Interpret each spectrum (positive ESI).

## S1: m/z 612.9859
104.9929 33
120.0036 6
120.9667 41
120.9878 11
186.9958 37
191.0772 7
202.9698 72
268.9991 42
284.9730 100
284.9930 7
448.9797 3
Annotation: Reads as inorganic or metal-containing ion. (p = 0.80). It comes off at 0.7 min.

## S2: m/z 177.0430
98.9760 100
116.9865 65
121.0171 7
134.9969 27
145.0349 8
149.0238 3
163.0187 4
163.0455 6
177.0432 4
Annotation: Likely calcium adduct ion: CaC5H13O4+. (p = 0.96). It comes off at 0.6 min.

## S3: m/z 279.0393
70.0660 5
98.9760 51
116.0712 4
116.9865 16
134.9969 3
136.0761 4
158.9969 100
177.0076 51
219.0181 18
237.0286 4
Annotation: Neutral losses: C2H4O2 to 219.0181, C6H10O5 to 116.9865, C6H12O6 to 98.9760. No confident formula. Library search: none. It comes off at 0.8 min.

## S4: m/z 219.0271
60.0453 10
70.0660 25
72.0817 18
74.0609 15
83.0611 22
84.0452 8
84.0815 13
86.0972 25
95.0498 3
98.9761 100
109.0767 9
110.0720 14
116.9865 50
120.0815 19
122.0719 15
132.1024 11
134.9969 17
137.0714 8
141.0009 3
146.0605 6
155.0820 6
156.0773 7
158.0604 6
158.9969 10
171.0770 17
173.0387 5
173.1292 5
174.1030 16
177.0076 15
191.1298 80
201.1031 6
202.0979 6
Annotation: Small ions: 110.0720 C5H8N3+, 83.0611 C4H7N2+. No confident formula. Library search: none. It comes off at 0.7 min.

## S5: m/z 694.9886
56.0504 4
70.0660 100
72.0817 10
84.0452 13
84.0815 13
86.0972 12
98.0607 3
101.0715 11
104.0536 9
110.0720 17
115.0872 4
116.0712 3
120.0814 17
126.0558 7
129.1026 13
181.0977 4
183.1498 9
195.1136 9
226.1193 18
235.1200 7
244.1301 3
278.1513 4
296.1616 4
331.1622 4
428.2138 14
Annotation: Small ions: 129.1026 C6H13N2O+, 126.0558 C6H8NO2+, 120.0814 C8H10N+, 110.0720 C5H8N3+, 101.0715 C4H9N2O+, 86.0972 C5H12N+, 84.0815 C5H10N+. Often a marker: 120.0814 (phenylalanine immonium), 110.0720 (histidine immonium); isomers are possible. No confident formula. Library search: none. It comes off at 0.7 min.

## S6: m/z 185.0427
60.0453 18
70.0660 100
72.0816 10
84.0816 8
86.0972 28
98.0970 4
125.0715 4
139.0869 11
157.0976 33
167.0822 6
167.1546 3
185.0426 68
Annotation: No confident formula. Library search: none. It comes off at 0.8 min.

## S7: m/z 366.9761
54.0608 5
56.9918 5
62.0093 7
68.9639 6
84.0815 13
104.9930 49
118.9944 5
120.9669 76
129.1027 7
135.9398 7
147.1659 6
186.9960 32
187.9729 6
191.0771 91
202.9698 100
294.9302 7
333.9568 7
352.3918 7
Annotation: Likely salt cluster ion: C6H12O10PNa4+. (p = 0.93). It comes off at 0.7 min.

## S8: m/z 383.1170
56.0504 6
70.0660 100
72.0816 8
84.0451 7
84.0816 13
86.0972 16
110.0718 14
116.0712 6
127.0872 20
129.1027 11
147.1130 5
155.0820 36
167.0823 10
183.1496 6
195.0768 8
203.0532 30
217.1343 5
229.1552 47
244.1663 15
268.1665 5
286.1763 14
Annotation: Neutral losses: C6H12O6 to 203.0532. Small ions: 167.0823 C8H11N2O2+, 155.0820 C7H11N2O2+, 129.1027 C6H13N2O+, 127.0872 C6H11N2O+, 116.0712 C5H10NO2+, 110.0718 C5H8N3+, 86.0972 C5H12N+, 84.0451 C4H6NO+. Often a marker: 86.0972 (leucine or isoleucine immonium); isomers are possible. No confident formula. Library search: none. It comes off at 0.7 min.

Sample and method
Sample origin: Pseudomonas frederiksbergensis
Mass spectrometer: Q Exactive
Preparation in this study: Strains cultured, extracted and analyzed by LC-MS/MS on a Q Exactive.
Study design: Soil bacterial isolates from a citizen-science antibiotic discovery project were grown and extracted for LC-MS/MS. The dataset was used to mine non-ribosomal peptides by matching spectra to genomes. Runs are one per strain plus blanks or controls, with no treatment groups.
Strain: OS210
Project: Tiny Earth JGI strains Batch 1
Keywords: Tiny Earth, JGI, Antibiotic Discovery
